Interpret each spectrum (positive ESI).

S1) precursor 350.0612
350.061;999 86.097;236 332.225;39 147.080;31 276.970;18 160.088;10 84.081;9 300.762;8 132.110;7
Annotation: Low-mass fragments fit 86.097 C5H12N+. Commonly read as 86.097 (leucine or isoleucine immonium), though other structures fit. Tentative formulas, best first: C17H17ClNO3S+ (score 0.13, explains 63%). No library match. It comes off at 263 s.

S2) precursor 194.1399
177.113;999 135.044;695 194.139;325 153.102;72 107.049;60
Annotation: C9H16N5+; most likely C9H15N5 as [M+H]+. No structure assigned. Estimated probability 0.75. It comes off at 266 s.

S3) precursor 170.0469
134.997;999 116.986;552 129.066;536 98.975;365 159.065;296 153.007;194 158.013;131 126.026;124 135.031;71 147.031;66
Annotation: Probably not a sample metabolite as such: calcium adduct ion, CaC4H13NO2Na+. Estimated probability 0.61. It comes off at 300 s.

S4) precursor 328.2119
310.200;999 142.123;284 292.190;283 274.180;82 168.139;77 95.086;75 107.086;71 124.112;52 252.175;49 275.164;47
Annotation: Composition C17H30NO5+; not identified further. It comes off at 303 s.

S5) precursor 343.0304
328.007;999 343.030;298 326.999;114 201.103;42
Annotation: Tentative formulas, best first: C17H12ClN2O2S+ (score 0.49, explains 88%); C13H11O11+ (score 0.30, explains 82%). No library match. It comes off at 327 s.

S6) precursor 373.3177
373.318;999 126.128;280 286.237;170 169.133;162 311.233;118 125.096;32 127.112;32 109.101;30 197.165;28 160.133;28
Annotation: Low-mass fragments fit 169.133 C9H17N2O+, 160.133 C8H18NO2+, 127.112 C8H15O+, 126.128 C8H16N+, 125.096 C8H13O+, 109.101 C8H13+. Tentative formulas, best first: C19H41N4O3+ (score 0.17, explains 74%). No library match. It comes off at 351 s.

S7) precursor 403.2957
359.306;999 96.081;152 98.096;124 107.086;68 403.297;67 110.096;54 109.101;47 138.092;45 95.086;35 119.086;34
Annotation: C24H39N2O3+; most likely C24H38N2O3 as [M+H]+. No structure assigned. Estimated probability 0.86. It comes off at 429 s.
Assigned peaks: 403.297 precursor; 359.306 C23H39N2O+ loss of CO2; 138.092 C8H12NO+; 110.096 C7H12N+; 109.101 C8H13+; 107.086 C8H11+; 98.096 C6H12N+; 96.081 C6H10N+

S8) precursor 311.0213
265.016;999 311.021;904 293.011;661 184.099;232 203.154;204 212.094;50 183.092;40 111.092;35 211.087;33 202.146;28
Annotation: Losses from the precursor: H2O to 293.011, CH2O2 to 265.016. Tentative formulas, best first: C13H14Cl2NaO3+ (score 0.17, explains 53%); C13H11O7S+ (score 0.15, explains 45%). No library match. It comes off at 435 s.

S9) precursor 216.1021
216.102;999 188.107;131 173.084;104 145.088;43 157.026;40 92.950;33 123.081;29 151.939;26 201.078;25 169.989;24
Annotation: C13H14NO2+; most likely C13H13NO2 as [M+H]+. No structure assigned. Estimated probability 0.87. It comes off at 438 s.
Assigned peaks: 216.102 precursor; 201.078 C12H11NO2+•; 188.107 C12H14NO+ loss of CO; 173.084 C11H11NO+•; 145.088 C10H11N+•; 123.081 C8H11O+ loss of C5H3NO

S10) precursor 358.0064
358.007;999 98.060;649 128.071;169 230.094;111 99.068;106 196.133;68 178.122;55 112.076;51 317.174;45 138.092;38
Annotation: Low-mass fragments fit 138.092 C8H12NO+, 128.071 C6H10NO2+, 112.076 C6H10NO+, 98.060 C5H8NO+. Tentative formulas, best first: C15H14Cl2NO3S+ (score 0.12, explains 75%). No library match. It comes off at 509 s.

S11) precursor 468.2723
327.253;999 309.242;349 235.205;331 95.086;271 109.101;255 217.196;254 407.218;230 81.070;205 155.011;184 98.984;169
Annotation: C21H43NO8P+; most likely C21H42NO8P as [M+H]+. No structure assigned. Likely class: Glycerophospholipids. Estimated probability 0.92. It comes off at 519 s.
Assigned peaks: 327.253 C19H35O4+; 309.242 C19H33O3+; 235.205 C16H27O+; 217.196 C16H25+; 155.011 C3H8O5P+; 109.101 C8H13+; 98.984 H4O4P+; 95.086 C7H11+; 81.070 C6H9+

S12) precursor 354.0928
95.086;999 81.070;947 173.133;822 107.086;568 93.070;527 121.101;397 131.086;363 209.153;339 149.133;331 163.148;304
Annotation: Low-mass fragments fit 149.133 C11H17+, 131.086 C10H11+, 121.101 C9H13+, 107.086 C8H11+, 95.086 C7H11+, 93.070 C7H9+, 81.070 C6H9+. Tentative formulas, best first: C17H21ClNO3S+ (score 0.41, explains 96%). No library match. It comes off at 522 s.

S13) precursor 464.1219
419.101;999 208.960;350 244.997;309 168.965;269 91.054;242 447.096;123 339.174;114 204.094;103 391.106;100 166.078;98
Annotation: Tentative composition C26H27BrNO2+. Estimated probability 0.51. It comes off at 590 s.
Assigned peaks: 447.096 C26H24BrO2+ loss of NH3; 419.101 C25H24BrO+ loss of CH3NO; 391.106 C24H24Br+ loss of C2H3NO2; 339.174 C25H23O+; 244.997 C13H10Br+; 208.960 C9H6BrO+; 204.094 C16H12+•; 168.965 C7H6Br+; 91.054 C7H7+

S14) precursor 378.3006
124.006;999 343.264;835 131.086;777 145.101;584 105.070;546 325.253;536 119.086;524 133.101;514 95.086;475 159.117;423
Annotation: Composition C23H40NO3+; not identified further. Estimated probability 1.00. It comes off at 604 s.
Assigned peaks: 343.264 C23H35O2+ loss of H2O + NH3; 325.253 C23H33O+ loss of 2 H2O + NH3; 159.117 C12H15+; 145.101 C11H13+; 133.101 C10H13+; 131.086 C10H11+; 119.086 C9H11+; 105.070 C8H9+; 95.086 C7H11+

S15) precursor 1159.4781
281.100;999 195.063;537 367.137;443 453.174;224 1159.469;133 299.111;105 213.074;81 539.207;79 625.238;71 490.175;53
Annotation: C52H80NaO27+; most likely C52H80O27 as [M+Na]+. No structure assigned. Likely class: Carboxylic acids and derivatives. Another ion of the same compound would help confirm this. Estimated probability 0.80. It comes off at 610 s.
Assigned peaks: 1159.469 precursor; 367.137 C16H24NaO8+; 299.111 C12H20NaO7+; 281.100 C12H18NaO6+; 213.074 C8H14NaO5+; 195.063 C8H12NaO4+

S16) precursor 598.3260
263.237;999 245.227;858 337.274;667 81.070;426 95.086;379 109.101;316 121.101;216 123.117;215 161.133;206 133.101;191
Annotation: Tentatively the lipid SQMG 18:2 (C27H48O11S, [M+NH4]+). Estimated probability 0.57. It comes off at 612 s.
Assigned peaks: 337.274 C21H37O3+; 263.237 C18H31O+; 245.227 C18H29+; 161.133 C12H17+; 133.101 C10H13+; 123.117 C9H15+; 121.101 C9H13+; 109.101 C8H13+; 95.086 C7H11+; 81.070 C6H9+

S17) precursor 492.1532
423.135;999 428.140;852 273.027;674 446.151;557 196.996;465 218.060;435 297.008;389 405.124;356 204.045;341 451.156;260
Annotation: No confident formula. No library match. It comes off at 626 s.

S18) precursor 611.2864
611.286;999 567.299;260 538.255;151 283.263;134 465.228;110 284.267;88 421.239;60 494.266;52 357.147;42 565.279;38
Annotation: C35H39N4O6+; most likely C35H38N4O6 as [M+H]+. No structure assigned. It comes off at 629 s.

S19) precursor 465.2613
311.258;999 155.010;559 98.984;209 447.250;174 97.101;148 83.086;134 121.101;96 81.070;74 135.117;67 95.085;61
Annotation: Tentative composition C22H42O8P+. Estimated probability 0.81. It comes off at 631 s.
Assigned peaks: 447.250 C22H40O7P+ loss of H2O; 311.258 C19H35O3+; 155.010 C3H8O5P+; 135.117 C10H15+; 121.101 C9H13+; 98.984 H4O4P+; 97.101 C7H13+; 95.085 C7H11+; 83.086 C6H11+; 81.070 C6H9+

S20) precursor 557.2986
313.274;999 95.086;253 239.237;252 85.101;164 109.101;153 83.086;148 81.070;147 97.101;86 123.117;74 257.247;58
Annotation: Tentatively the lipid SQMG 16:0 (C25H48O11S, [M+H]+). Estimated probability 0.64. It comes off at 632 s.
Assigned peaks: 313.274 C19H37O3+; 257.247 C16H33O2+; 239.237 C16H31O+; 123.117 C9H15+; 109.101 C8H13+; 97.101 C7H13+; 95.086 C7H11+; 85.101 C6H13+; 83.086 C6H11+; 81.070 C6H9+

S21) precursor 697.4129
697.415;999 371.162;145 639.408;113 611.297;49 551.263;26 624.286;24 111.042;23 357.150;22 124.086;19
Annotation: Tentatively CCCCCCCCCc1ccc(OCCOCCOCCOCCOCCOCCOCCOCCOCCOCC(=O)O)cc1 or a related isomer (C35H62O12, [M+Na]+). Another ion of the same compound would help confirm this. Estimated probability 0.51. It comes off at 638 s.
Assigned peaks: 697.415 precursor; 111.042 C4H8NaO2+

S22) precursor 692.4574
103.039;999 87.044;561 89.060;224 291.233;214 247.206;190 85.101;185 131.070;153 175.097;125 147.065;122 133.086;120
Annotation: Tentatively CCCCCCCCCc1ccc(OCCOCCOCCOCCOCCOCCOCCOCCOCCOCC(=O)O)cc1 or a related isomer (C35H62O12, [M+NH4]+). Estimated probability 0.53. It comes off at 639 s.
Assigned peaks: 247.206 C17H27O+; 175.097 C8H15O4+; 147.065 C6H11O4+; 133.086 C6H13O3+; 131.070 C6H11O3+; 103.039 C4H7O3+; 89.060 C4H9O2+; 87.044 C4H7O2+; 85.101 C6H13+
Chance of each structure for C35H62O12 [M+NH4]+: CCCCCCCCCc1ccc(OCCOCCOCCOCCOCCOCCOCCOCCOCCOCC(=O)O)cc1 (0.42); CCC(C)CCC(CC)c1ccc(OCCOCCOCCOCCOCCOCCOCCOCCOCCOCC(=O)O)cc1 (0.06); something else (0.52)

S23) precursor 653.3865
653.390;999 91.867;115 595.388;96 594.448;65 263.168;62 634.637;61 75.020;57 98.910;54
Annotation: Composition C33H58NaO11+; not identified further. Another ion of the same compound would help confirm this. It comes off at 640 s.

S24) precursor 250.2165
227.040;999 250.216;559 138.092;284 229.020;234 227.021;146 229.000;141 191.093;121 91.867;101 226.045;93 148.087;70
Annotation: Tentative composition C16H28NO+. Another ion of the same compound would help confirm this. Some main peaks are unassigned, so the spectrum may be mixed. It comes off at 653 s.

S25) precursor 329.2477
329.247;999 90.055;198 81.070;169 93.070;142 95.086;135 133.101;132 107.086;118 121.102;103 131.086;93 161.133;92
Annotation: Composition C22H33O2+; not identified further. Likely class: Fatty Acyls. Estimated probability 1.00. It comes off at 661 s.
Assigned peaks: 329.247 precursor; 161.133 C12H17+; 133.101 C10H13+; 131.086 C10H11+; 121.102 C9H13+; 107.086 C8H11+; 95.086 C7H11+; 93.070 C7H9+; 81.070 C6H9+

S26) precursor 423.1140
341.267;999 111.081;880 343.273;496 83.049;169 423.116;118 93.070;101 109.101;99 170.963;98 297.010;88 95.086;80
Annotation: Tentative composition C20H24ClN2O4S+. Some main peaks are unassigned, so the spectrum may be mixed. It comes off at 663 s.

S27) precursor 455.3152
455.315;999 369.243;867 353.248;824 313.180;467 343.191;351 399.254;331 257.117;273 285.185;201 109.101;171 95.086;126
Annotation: Tentative composition C29H43O4+. Estimated probability 0.87. It comes off at 672 s.
Assigned peaks: 455.315 precursor; 399.254 C25H35O4+ loss of C4H8; 369.243 C24H33O3+ loss of C5H10O; 353.248 C24H33O2+; 343.191 C21H27O4+; 313.180 C20H25O3+; 285.185 C19H25O2+; 257.117 C16H17O3+; 109.101 C8H13+; 95.086 C7H11+

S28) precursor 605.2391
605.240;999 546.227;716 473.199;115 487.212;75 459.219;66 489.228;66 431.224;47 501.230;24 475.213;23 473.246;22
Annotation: C35H33N4O6+; most likely C35H32N4O6 as [M+H]+. No structure assigned. It comes off at 680 s.

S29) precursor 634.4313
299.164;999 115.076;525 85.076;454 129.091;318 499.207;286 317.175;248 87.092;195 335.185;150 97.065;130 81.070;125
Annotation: C36H60NO8+; most likely C36H56O8 as [M+NH4]+. No structure assigned. Estimated probability 0.84. It comes off at 688 s.
Assigned peaks: 335.185 C19H27O5+; 317.175 C19H25O4+; 299.164 C19H23O3+; 129.091 C7H13O2+; 115.076 C6H11O2+; 97.065 C6H9O+; 81.070 C6H9+

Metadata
Source given for the study: environmental samples
MS platform: Q Exactive
Run details: extract: solid phase extraction (PPL), methanol; setting: oxycline; material: dissolved organic matter from seawater (PPL extract); method: C18 reverse phase, Q Exactive, positive ESI
Dataset: Lab ETNP 2017 and 2018
MassIVE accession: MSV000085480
